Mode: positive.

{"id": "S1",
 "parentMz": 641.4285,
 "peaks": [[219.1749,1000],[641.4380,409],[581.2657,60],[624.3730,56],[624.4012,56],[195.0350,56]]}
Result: Candidate ion formulas, none certain: C36H57N4O6+ (score 0.15, explains 65%). Retention time: 3.4 min.

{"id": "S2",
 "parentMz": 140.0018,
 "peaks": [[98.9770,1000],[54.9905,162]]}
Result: Reads as inorganic or metal-containing ion. Estimated probability 0.80. Retention time: 3.4 min.

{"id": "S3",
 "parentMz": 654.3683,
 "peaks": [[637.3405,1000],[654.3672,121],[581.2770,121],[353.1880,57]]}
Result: Neutral losses: NH3 to 637.3405. Candidate ion formulas, none certain: C28H57NNaO14+ (score 0.26, explains 100%); C43H48N3O3+ (score 0.13, explains 100%). Retention time: 3.4 min.

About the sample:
Study organism: Homo sapiens/Rattus norvegicus
Sample metadata: method: QTOF positive mode
Project: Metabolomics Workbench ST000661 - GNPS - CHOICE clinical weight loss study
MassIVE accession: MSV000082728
